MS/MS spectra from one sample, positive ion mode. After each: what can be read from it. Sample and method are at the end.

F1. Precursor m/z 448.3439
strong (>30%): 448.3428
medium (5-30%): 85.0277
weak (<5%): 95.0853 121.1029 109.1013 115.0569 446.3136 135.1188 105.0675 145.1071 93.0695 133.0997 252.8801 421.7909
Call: The ion is C27H46NO4+. RT 4.2 min.

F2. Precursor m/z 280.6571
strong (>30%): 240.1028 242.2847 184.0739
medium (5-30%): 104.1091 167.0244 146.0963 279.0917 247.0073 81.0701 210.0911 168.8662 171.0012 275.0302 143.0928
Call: No confident match or formula. RT 4.2 min.

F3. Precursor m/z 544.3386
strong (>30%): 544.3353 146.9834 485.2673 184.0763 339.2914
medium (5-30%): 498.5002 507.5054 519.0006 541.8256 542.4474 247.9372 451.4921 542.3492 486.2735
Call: Ion formula probably C26H52NNaO7P+. RT 4.2 min.

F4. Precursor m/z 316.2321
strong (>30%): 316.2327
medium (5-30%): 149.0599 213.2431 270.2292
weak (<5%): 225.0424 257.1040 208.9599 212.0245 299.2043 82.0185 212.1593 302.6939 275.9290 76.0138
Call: Mass differences fit NH3 to 299.2043. RT 4.2 min.

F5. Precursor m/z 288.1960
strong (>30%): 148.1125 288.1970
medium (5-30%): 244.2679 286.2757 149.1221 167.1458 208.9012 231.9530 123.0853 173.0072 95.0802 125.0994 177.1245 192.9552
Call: Ion formula probably C18H26NO2+. RT 4.2 min.
Annotated peaks: 148.1125 C10H14N+ (C8H12O2 lost) | 288.1970 precursor

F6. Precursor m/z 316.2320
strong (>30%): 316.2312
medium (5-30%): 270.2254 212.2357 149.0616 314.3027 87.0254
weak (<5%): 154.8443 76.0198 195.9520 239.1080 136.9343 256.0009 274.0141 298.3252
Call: Mass differences fit CH2O2 to 270.2254. RT 4.2 min.

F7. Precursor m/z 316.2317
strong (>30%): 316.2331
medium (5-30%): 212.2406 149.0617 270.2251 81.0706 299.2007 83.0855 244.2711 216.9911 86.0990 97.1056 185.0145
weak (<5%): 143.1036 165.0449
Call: Mass differences fit CH2O2 to 270.2251. Low-mass fragments fit 83.0855 C6H11+, 81.0706 C6H9+. RT 4.3 min.

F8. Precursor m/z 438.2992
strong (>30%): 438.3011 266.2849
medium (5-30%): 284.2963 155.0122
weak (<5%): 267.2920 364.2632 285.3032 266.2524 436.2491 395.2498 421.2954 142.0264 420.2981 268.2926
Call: Tentatively the lipid LPE O-16:1 (C21H44NO6P, [M+H]+). RT 4.3 min.
Annotated peaks: 142.0264 C2H9NO4P+ | 266.2849 C18H36N+ (C3H9O6P lost) | 284.2963 C18H38NO+ (C3H7O5P lost) | 364.2632 C18H39NO4P+ (C3H6O2 lost) | 438.3011 precursor

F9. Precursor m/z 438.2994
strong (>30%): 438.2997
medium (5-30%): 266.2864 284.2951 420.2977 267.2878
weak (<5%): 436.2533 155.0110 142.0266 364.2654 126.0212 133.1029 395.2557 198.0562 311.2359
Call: The ion is C21H45NO6P+. RT 4.3 min.

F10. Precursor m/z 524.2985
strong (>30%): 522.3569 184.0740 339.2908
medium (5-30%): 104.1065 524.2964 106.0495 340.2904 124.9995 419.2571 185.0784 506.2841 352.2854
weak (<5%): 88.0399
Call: The ion is C24H47NO9P+. Likely class: Glycerophospholipids. RT 4.3 min.
Annotated peaks: 88.0399 C3H6NO2+ | 104.1065 C5H14NO+ | 106.0495 C3H8NO3+ | 124.9995 C2H6O4P+ | 184.0740 C5H15NO4P+ | 339.2908 C21H39O3+ (C3H8NO6P lost) | 352.2854 C21H38NO3+ (C3H9O6P lost) | 419.2571 C21H40O6P+ (C3H7NO3 lost) | 524.2964 precursor

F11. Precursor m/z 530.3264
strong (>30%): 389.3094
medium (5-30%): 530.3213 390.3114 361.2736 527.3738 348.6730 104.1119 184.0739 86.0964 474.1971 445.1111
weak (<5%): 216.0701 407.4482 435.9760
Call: Ion formula probably C27H49NO7P+. Much of the strong signal is not assigned to this ion. RT 4.3 min.

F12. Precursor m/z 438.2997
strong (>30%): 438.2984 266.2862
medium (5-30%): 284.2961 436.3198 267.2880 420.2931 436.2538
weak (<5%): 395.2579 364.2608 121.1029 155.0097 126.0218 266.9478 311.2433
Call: The ion is C21H45NO6P+. RT 4.3 min.

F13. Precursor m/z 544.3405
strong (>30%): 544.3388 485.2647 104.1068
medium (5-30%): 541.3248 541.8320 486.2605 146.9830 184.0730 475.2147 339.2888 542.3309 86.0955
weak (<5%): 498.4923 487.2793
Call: Likely formula C26H52NO7P ([M+Na]+, ion C26H52NNaO7P+). Likely class: Glycerophospholipids. RT 4.3 min.
Annotated peaks: 104.1068 C5H14NO+ | 485.2647 C23H43NaO7P+ (C3H9N lost) | 486.2605 C22H42NNaO7P+ (C4H10 lost) | 487.2793 C23H45NaO7P+ (C3H7N lost) | 544.3388 precursor

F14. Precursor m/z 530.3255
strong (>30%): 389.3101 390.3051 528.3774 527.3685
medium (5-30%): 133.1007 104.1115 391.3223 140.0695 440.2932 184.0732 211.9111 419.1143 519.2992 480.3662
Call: Ion formula probably C27H49NO7P+. Much of the strong signal is not assigned to this ion. RT 4.3 min.

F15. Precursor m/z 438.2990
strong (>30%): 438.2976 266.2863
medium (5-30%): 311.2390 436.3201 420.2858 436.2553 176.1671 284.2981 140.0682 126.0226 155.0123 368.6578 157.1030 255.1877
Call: Ion formula probably C21H45NO6P+. RT 4.3 min.

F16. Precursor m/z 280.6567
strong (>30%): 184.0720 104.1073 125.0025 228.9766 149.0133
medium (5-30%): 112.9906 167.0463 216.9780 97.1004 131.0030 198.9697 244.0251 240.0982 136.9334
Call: Not annotated. RT 4.3 min.

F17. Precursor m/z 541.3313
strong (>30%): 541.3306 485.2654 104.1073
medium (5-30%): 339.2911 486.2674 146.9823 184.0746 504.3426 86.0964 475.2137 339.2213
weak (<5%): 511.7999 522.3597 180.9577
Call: Low-mass fragments fit 104.1073 C5H14NO+, 86.0964 C5H12N+. RT 4.4 min.

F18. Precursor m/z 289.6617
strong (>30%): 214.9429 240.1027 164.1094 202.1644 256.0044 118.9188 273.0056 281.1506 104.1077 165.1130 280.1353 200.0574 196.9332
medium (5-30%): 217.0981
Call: Not annotated. RT 4.4 min.

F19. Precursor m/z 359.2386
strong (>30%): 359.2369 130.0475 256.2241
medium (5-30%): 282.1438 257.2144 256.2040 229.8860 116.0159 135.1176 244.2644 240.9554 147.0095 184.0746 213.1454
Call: Low-mass fragments fit 135.1176 C10H15+. RT 4.4 min.

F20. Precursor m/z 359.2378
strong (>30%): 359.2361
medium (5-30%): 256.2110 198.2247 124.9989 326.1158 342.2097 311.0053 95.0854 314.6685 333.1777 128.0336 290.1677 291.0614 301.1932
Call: Mass differences fit NH3 to 342.2097. Low-mass fragments fit 128.0336 C5H6NO3+, 95.0854 C7H11+. RT 4.4 min.

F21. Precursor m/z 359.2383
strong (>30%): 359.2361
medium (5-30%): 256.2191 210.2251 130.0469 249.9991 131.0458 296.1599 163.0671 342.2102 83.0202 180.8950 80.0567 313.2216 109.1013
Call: Mass differences fit NH3 to 342.2102. Low-mass fragments fit 109.1013 C8H13+. RT 4.4 min.

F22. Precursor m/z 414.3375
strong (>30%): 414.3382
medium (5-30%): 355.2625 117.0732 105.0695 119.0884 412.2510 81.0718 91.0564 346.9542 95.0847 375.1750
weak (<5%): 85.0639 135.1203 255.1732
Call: Ion formula probably C27H44NO2+. RT 4.4 min.

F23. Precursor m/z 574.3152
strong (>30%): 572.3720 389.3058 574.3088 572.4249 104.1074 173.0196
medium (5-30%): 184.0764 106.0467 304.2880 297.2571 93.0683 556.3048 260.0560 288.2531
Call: Mass differences fit H2O to 556.3048. Low-mass fragments fit 104.1074 C5H14NO+. RT 4.5 min.

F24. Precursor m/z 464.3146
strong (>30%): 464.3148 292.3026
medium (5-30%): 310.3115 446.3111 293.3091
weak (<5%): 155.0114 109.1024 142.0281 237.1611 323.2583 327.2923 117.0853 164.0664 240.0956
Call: The ion is C23H47NO6P+. RT 4.5 min.

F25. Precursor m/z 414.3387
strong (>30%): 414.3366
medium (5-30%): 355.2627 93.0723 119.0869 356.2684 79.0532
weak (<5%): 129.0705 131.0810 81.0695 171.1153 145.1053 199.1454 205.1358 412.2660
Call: Ion formula probably C27H44NO2+. RT 4.5 min.

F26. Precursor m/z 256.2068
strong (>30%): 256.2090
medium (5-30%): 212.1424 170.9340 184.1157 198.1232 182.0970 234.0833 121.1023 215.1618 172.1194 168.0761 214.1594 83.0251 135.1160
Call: Mass differences fit C3H6 to 214.1594. RT 4.5 min.

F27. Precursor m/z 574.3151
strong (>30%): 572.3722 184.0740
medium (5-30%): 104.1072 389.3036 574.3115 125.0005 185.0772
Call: Ion formula probably C28H49NO9P+. A better scan would help confirm this. RT 4.5 min.

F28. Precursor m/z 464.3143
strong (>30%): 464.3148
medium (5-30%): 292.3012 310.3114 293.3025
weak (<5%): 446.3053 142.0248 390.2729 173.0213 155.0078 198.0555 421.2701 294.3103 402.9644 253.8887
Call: Tentatively the lipid LPE O-18:2 (C23H46NO6P, [M+H]+). A better scan would help confirm this. RT 4.5 min.
Annotated peaks: 173.0213 C3H10O6P+ | 292.3012 C20H38N+ (C3H9O6P lost) | 310.3114 C20H40NO+ (C3H7O5P lost) | 421.2701 C21H42O6P+ (C2H5N lost) | 446.3053 C23H45NO5P+ (H2O lost) | 464.3148 precursor

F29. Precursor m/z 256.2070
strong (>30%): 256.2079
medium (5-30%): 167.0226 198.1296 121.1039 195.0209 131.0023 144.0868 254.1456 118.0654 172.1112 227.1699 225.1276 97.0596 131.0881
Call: The ion is C18H26N+. Another ion of the same compound would help confirm this. RT 4.5 min.

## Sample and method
Organism or sample type: Mus musculus
MS platform: Bruker impact HD (Q-TOF)
Study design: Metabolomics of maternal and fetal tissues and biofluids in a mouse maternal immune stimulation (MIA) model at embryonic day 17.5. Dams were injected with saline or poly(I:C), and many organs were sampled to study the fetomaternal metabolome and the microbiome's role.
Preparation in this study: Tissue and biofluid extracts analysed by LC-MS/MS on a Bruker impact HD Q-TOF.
Material: maternal brain
Treatment: saline (vehicle control)
Time: embryonic day 17.5
Title: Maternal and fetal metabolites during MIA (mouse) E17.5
Keywords: Microbiome, pregnancy, fetomaternal
